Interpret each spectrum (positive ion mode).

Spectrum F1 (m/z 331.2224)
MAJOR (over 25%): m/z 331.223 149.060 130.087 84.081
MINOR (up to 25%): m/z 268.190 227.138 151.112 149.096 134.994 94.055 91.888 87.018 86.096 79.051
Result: Best ion formula, uncertain: C16H31N2O5+. A better scan would help confirm this. RT = 90 s.
Peak assignments: 84.081 = C5H10N+ | 86.096 = C5H12N+ | 130.087 = C6H12NO2+ | 149.060 = C9H9O2+ | 149.096 = C10H13O+ | 151.112 = C10H15O+ | 227.138 = C11H19N2O3+ | 268.190 = C15H26NO3+ | 331.223 = C16H31N2O5+ (precursor)

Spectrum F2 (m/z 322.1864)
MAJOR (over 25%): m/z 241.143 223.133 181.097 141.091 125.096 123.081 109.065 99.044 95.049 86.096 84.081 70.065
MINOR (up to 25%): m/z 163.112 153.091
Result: Best ion formula, uncertain: C14H28NO7+. This spectrum alone may not be enough to confirm it. RT = 130 s.
Peak assignments: 95.049 = C6H7O+ | 99.044 = C5H7O2+ | 109.065 = C7H9O+ | 123.081 = C8H11O+ | 125.096 = C8H13O+ | 141.091 = C8H13O2+ | 153.091 = C9H13O2+ | 163.112 = C11H15O+ | 223.133 = C13H19O3+ | 241.143 = C13H21O4+

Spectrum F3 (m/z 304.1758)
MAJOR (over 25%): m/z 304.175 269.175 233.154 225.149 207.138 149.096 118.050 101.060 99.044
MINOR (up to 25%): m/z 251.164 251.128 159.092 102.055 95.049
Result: Best ion formula, uncertain: C14H26NO6+. RT = 140 s.
Peak assignments: 95.049 = C6H7O+ | 99.044 = C5H7O2+ | 101.060 = C5H9O2+ | 102.055 = C4H8NO2+ | 118.050 = C4H8NO3+ | 149.096 = C10H13O+ | 207.138 = C13H19O2+ | 225.149 = C13H21O3+ | 251.128 = C14H19O4+ | 304.175 = C14H26NO6+ (precursor)

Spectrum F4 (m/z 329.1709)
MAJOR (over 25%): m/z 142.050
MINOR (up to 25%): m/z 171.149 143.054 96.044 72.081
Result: Best ion formula, uncertain: C15H25N2O6+. RT = 148 s.
Peak assignments: 72.081 = C4H10N+ | 96.044 = C5H6NO+ | 142.050 = C6H8NO3+ | 171.149 = C9H19N2O+

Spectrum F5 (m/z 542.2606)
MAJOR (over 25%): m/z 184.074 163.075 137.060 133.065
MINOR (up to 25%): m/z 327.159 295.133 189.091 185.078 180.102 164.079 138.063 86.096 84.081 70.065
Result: By mass alone: 137.060 C8H9O2+, 86.096 C5H12N+, 84.081 C5H10N+, 70.065 C4H8N+. No confident formula. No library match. RT = 174 s

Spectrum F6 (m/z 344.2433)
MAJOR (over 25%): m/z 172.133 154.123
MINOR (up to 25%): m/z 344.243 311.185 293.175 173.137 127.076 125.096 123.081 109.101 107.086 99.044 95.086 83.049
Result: Best ion formula, uncertain: C18H34NO5+. RT = 185 s.
Peak assignments: 83.049 = C5H7O+ | 95.086 = C7H11+ | 99.044 = C5H7O2+ | 107.086 = C8H11+ | 109.101 = C8H13+ | 123.081 = C8H11O+ | 125.096 = C8H13O+ | 127.076 = C7H11O2+ | 154.123 = C9H16NO+ | 172.133 = C9H18NO2+ | 344.243 = C18H34NO5+ (precursor)

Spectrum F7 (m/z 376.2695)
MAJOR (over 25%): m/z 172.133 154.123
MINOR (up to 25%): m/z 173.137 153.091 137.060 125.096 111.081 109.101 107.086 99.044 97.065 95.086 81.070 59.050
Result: Best ion formula, uncertain: C19H38NO6+. This ion alone may not settle the call. RT = 188 s.
Peak assignments: 59.050 = C3H7O+ | 81.070 = C6H9+ | 95.086 = C7H11+ | 97.065 = C6H9O+ | 99.044 = C5H7O2+ | 107.086 = C8H11+ | 109.101 = C8H13+ | 111.081 = C7H11O+ | 125.096 = C8H13O+ | 137.060 = C8H9O2+ | 153.091 = C9H13O2+ | 154.123 = C9H16NO+ | 172.133 = C9H18NO2+

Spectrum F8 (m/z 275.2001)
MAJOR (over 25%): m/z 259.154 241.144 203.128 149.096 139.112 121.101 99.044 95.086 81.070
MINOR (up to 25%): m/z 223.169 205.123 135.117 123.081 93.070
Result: Ion C18H27O2+, likely [M+H]+ of C18H26O2; structure open. A better scan would help confirm this. RT = 193 s.
Possible structures for C18H26O2 [M+H]+ (probability): CC(=O)C=CC=C(C)C=CC1=C(C)C(O)CCC1(C)C 31% | CC(=O)C=CC=C(C)C=CC1C(C)=CC(O)CC1(C)C 10% | CC(=O)C=CC=C(C)C=CC12OC1(C)CCCC2(C)C 8% | other 51%
Peak assignments: 81.070 = C6H9+ | 93.070 = C7H9+ | 95.086 = C7H11+ | 99.044 = C5H7O2+ | 121.101 = C9H13+ | 123.081 = C8H11O+ | 135.117 = C10H15+ | 139.112 = C9H15O+ | 149.096 = C10H13O+ | 205.123 = C13H17O2+ | 223.169 = C14H23O2+

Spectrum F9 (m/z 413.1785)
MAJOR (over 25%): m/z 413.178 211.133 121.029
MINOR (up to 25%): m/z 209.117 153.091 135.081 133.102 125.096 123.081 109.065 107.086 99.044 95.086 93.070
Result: Best ion formula, uncertain: C18H30NaO9+. RT = 212 s.
Peak assignments: 93.070 = C7H9+ | 95.086 = C7H11+ | 99.044 = C5H7O2+ | 107.086 = C8H11+ | 109.065 = C7H9O+ | 121.029 = C7H5O2+ | 123.081 = C8H11O+ | 125.096 = C8H13O+ | 133.102 = C10H13+ | 135.081 = C9H11O+ | 153.091 = C9H13O2+ | 209.117 = C12H17O3+ | 211.133 = C12H19O3+ | 413.178 = C18H30NaO9+ (precursor)

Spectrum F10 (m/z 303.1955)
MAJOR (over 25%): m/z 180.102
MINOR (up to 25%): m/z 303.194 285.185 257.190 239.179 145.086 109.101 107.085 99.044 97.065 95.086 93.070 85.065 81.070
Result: Ion C19H27O3+, likely [M+H]+ of C19H26O3; structure open. Much of the strong signal is not assigned to this ion. RT = 215 s

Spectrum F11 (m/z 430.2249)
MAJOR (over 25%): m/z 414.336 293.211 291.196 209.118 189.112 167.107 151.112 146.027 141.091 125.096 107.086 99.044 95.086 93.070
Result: By mass alone: 167.107 C10H15O2+, 151.112 C10H15O+, 141.091 C8H13O2+, 125.096 C8H13O+, 107.086 C8H11+, 99.044 C5H7O2+, 95.086 C7H11+, 93.070 C7H9+. No confident formula. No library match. RT = 219 s

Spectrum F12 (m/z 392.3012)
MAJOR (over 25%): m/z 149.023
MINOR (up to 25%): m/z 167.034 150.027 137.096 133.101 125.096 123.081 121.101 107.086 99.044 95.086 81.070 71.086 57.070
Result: By mass alone: 137.096 C9H13O+, 133.101 C10H13+, 125.096 C8H13O+, 123.081 C8H11O+, 121.101 C9H13+, 107.086 C8H11+, 99.044 C5H7O2+, 95.086 C7H11+, 81.070 C6H9+, 71.086 C5H11+, 57.070 C4H9+. No confident formula. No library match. RT = 227 s

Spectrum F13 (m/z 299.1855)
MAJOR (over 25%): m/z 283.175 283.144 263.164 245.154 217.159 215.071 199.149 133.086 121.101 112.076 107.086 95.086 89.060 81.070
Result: Precursor loses 2 H2O to 263.164, 3 H2O to 245.154. By mass alone: 133.086 C6H13O3+, 121.101 C9H13+, 112.076 C6H10NO+, 107.086 C8H11+, 95.086 C7H11+, 89.060 C4H9O2+, 81.070 C6H9+. Possible markers: 133.086 (polyethylene glycol unit), 89.060 (polyethylene glycol unit). No confident formula. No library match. RT = 239 s

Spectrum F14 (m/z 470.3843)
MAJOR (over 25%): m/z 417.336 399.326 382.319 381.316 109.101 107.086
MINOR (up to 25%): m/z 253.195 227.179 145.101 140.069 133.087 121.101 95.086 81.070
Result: Ion C27H52NO5+, likely [M+NH4]+ of C27H48O5; structure open. RT = 261 s.
Possible structures for C27H48O5 [M+NH4]+ (probability): 5b-Cholestane-3a,7a,12a,23R,25-pentol, CC(CC(O)CC(C)(C)O)C1CCC2C3C(O)CC4CC(O)CCC4(C)C3CC(O)C12C 14% | 5beta-Bufol, CC(CCCC(C)(O)CO)C1CCC2C3C(O)CC4CC(O)CCC4(C)C3CC(O)C12C 7% | 5b-Cholestane-3a,7a,12a,24,25-pentol, CC(CCC(O)C(C)(C)O)C1CCC2C3C(O)CC4CC(O)CCC4(C)C3CC(O)C12C 3% | other 76%
Peak assignments: 81.070 = C6H9+ | 95.086 = C7H11+ | 107.086 = C8H11+ | 109.101 = C8H13+ | 121.101 = C9H13+ | 145.101 = C11H13+ | 227.179 = C17H23+ | 253.195 = C19H25+ | 381.316 = C27H41O+ | 399.326 = C27H43O2+ | 417.336 = C27H45O3+

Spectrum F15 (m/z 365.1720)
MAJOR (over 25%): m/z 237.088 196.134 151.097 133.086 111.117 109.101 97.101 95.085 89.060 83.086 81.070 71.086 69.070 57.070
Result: By mass alone: 151.097 C6H15O4+, 133.086 C6H13O3+, 111.117 C8H15+, 109.101 C8H13+, 97.101 C7H13+, 95.085 C7H11+, 89.060 C4H9O2+, 83.086 C6H11+, 81.070 C6H9+, 71.086 C5H11+, 69.070 C5H9+, 57.070 C4H9+. Possible markers: 133.086 (polyethylene glycol unit), 89.060 (polyethylene glycol unit). No confident formula. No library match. RT = 268 s

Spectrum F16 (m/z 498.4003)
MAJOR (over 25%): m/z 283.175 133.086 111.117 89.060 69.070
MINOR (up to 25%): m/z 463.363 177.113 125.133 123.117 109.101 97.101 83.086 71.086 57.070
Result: [M+NH4]+ of C25H52O8; a weak lead is CCCCCCCCCCCOCCOCCOCCOCCOCCOCCOCCO or something close to it. RT = 269 s.
Possible structures for C25H52O8 [M+NH4]+ (probability): CCCCCCCCCCCC(O)COCCOCCOCCOCCOCCOCCO (in silico) 10% | CCCCCCCCCCCOCCOCCOCCOCCOCCOCCOCCO 4% | other 86%
Peak assignments: 57.070 = C4H9+ | 69.070 = C5H9+ | 71.086 = C5H11+ | 83.086 = C6H11+ | 89.060 = C4H9O2+ | 97.101 = C7H13+ | 109.101 = C8H13+ | 111.117 = C8H15+ | 123.117 = C9H15+ | 125.133 = C9H17+ | 133.086 = C6H13O3+ | 177.113 = C8H17O4+ | 283.175 = C12H27O7+ | 463.363 = C25H51O7+

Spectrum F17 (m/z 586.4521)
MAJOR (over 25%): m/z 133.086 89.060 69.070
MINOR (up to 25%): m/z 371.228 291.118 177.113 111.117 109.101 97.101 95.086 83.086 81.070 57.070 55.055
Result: [M+NH4]+ of C29H60O10; a weak lead is CCCCCCCCCCCOCCOCCOCCOCCOCCOCCOCCOCCOCCO or something close to it. RT = 269 s.
Possible structures for C29H60O10 [M+NH4]+ (probability): CCCCCCCCCCCC(O)COCCOCCOCCOCCOCCOCCOCCOCCO (in silico) 11% | CCCCCCCCCCCOCCOCCOCCOCCOCCOCCOCCOCCOCCO 5% | other 84%
Peak assignments: 55.055 = C4H7+ | 57.070 = C4H9+ | 69.070 = C5H9+ | 81.070 = C6H9+ | 83.086 = C6H11+ | 89.060 = C4H9O2+ | 95.086 = C7H11+ | 97.101 = C7H13+ | 109.101 = C8H13+ | 111.117 = C8H15+ | 133.086 = C6H13O3+ | 177.113 = C8H17O4+ | 371.228 = C16H35O9+

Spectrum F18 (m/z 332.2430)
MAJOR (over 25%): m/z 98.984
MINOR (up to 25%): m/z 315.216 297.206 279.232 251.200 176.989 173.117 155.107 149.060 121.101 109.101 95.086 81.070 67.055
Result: Ion C17H34NO5+, likely [M+NH4]+ of C17H30O5; structure open. Much of the strong signal is not assigned to this ion. RT = 275 s

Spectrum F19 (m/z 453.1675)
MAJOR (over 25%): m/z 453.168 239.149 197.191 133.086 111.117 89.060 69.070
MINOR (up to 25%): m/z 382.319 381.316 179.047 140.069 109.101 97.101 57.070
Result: Formula candidates: C22H30O8P+ (score 0.68, explains 87%). The first would be C22H29O8P as [M+H]+. If C22H30O8P+: peaks explained: 197.191 C13H25O+, 179.047 C6H12O4P+, 133.086 C6H13O3+, 111.117 C8H15+, 109.101 C8H13+, 97.101 C7H13+, 89.060 C4H9O2+, 69.070 C5H9+, 57.070 C4H9+. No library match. RT = 290 s

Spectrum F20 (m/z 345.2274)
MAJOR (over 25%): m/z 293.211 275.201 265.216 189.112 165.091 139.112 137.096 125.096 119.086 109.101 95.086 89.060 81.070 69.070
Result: Ion C18H33O6+, likely [M+H]+ of C18H32O6; structure open. RT = 296 s.
Peak assignments: 69.070 = C5H9+ | 81.070 = C6H9+ | 89.060 = C4H9O2+ | 95.086 = C7H11+ | 109.101 = C8H13+ | 119.086 = C9H11+ | 125.096 = C8H13O+ | 137.096 = C9H13O+ | 139.112 = C9H15O+ | 165.091 = C10H13O2+ | 189.112 = C9H17O4+ | 265.216 = C17H29O2+

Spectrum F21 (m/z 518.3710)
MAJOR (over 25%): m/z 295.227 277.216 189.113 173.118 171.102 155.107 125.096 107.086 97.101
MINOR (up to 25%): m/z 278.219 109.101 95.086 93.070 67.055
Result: By mass alone: 173.118 C9H17O3+, 171.102 C9H15O3+, 155.107 C9H15O2+, 125.096 C8H13O+, 109.101 C8H13+, 107.086 C8H11+, 97.101 C7H13+, 95.086 C7H11+, 93.070 C7H9+, 67.055 C5H7+. No confident formula. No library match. RT = 297 s

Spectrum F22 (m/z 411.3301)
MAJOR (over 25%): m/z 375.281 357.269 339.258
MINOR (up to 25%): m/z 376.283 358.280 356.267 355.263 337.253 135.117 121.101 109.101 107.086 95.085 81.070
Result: By mass alone: 135.117 C10H15+, 121.101 C9H13+, 109.101 C8H13+, 107.086 C8H11+, 95.085 C7H11+, 81.070 C6H9+. No confident formula. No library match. RT = 299 s

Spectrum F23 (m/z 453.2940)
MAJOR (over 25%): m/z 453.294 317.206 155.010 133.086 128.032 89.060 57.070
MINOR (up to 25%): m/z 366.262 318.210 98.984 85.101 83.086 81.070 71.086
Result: Ion C22H42N2NaO6+, likely [M+Na]+ of C22H42N2O6; structure open. Class: Carboxylic acids and derivatives. This ion alone may not settle the call. RT = 323 s.
Peak assignments: 57.070 = C4H9+ | 71.086 = C5H11+ | 81.070 = C6H9+ | 83.086 = C6H11+ | 85.101 = C6H13+ | 128.032 = C3H7NNaO3+ | 366.262 = C19H37NNaO4+ | 453.294 = C22H42N2NaO6+ (precursor)

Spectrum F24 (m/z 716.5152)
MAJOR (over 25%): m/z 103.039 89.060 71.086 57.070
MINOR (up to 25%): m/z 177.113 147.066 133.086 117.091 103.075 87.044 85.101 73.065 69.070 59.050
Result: [M+NH4]+ of C35H70O13; a weak lead is CCCCCCCCCCCCCOCCOCCOCCOCCOCCOCCOCCOCCOCCOCCOCC(=O)O or something close to it. Class: Carboxylic acids and derivatives. RT = 355 s.
Possible structures for C35H70O13 [M+NH4]+ (probability): CCCCCCCCCCCCCOCCOCCOCCOCCOCCOCCOCCOCCOCCOCCOCC(=O)O 58% | other 42%
Peak assignments: 57.070 = C4H9+ | 59.050 = C3H7O+ | 69.070 = C5H9+ | 71.086 = C5H11+ | 73.065 = C4H9O+ | 85.101 = C6H13+ | 87.044 = C4H7O2+ | 89.060 = C4H9O2+ | 103.039 = C4H7O3+ | 103.075 = C5H11O2+ | 117.091 = C6H13O2+ | 133.086 = C6H13O3+ | 147.066 = C6H11O4+ | 177.113 = C8H17O4+

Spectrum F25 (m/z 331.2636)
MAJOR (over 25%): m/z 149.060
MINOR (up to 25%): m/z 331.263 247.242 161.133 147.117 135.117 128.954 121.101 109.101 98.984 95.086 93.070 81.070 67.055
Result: Best ion formula, uncertain: C22H35O2+. RT = 405 s.
Possible structures for C22H34O2 [M+H]+ (probability): CC(=O)OC1CCC2C3CCC4CC=C(C)CC4(C)C3CCC12C 15% | CC(=O)OC1CCC2C3CCC4CC(C)=CCC4(C)C3CCC12C 6% | C=C1CCC2(C)C(CCC3C2CCC2(C)C(OC(C)=O)CCC32)C1 3% | other 76%
Peak assignments: 67.055 = C5H7+ | 81.070 = C6H9+ | 93.070 = C7H9+ | 95.086 = C7H11+ | 109.101 = C8H13+ | 121.101 = C9H13+ | 135.117 = C10H15+ | 147.117 = C11H15+ | 149.060 = C9H9O2+ | 161.133 = C12H17+ | 247.242 = C18H31+ | 331.263 = C22H35O2+ (precursor)

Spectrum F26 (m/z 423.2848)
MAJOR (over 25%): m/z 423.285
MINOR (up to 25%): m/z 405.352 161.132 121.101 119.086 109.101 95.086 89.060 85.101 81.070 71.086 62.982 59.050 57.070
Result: By mass alone: 161.132 C12H17+, 121.101 C9H13+, 119.086 C9H11+, 109.101 C8H13+, 95.086 C7H11+, 89.060 C4H9O2+, 85.101 C6H13+, 81.070 C6H9+, 71.086 C5H11+, 59.050 C3H7O+, 57.070 C4H9+. Possible markers: 89.060 (polyethylene glycol unit). Formula candidates: C23H39N2O5+ (score 0.32, explains 84%). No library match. RT = 419 s

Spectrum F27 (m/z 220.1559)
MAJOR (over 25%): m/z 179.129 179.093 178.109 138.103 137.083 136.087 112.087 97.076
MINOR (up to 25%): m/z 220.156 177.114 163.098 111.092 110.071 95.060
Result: Best ion formula, uncertain: C11H18N5+. RT = 448 s.
Peak assignments: 95.060 = C5H7N2+ | 97.076 = C5H9N2+ | 110.071 = C5H8N3+ | 111.092 = C6H11N2+ | 112.087 = C5H10N3+ | 136.087 = C7H10N3+ | 137.083 = C6H9N4+ | 138.103 = C7H12N3+ | 163.098 = C8H11N4+ | 178.109 = C8H12N5+ | 179.129 = C9H15N4+ | 220.156 = C11H18N5+ (precursor)

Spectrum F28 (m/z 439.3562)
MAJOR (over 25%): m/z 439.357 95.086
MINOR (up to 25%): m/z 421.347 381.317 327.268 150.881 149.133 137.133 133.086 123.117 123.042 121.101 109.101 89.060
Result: Ion formula C30H47O2+; adduct and structure open. A better scan would help confirm this. RT = 449 s.
Peak assignments: 95.086 = C7H11+ | 109.101 = C8H13+ | 121.101 = C9H13+ | 123.117 = C9H15+ | 137.133 = C10H17+ | 149.133 = C11H17+ | 327.268 = C23H35O+ | 381.317 = C27H41O+ | 421.347 = C30H45O+ | 439.357 = C30H47O2+ (precursor)

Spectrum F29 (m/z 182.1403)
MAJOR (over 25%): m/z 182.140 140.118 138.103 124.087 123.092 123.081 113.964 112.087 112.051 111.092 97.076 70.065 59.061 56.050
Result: By mass alone: 140.118 C7H14N3+, 138.103 C7H12N3+, 124.087 C6H10N3+, 123.092 C7H11N2+, 123.081 C8H11O+, 112.087 C5H10N3+, 111.092 C6H11N2+, 97.076 C5H9N2+, 59.061 C2H7N2+. No confident formula. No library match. RT = 454 s

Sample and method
Sample origin: Homo sapiens
MS platform: Q Exactive
Study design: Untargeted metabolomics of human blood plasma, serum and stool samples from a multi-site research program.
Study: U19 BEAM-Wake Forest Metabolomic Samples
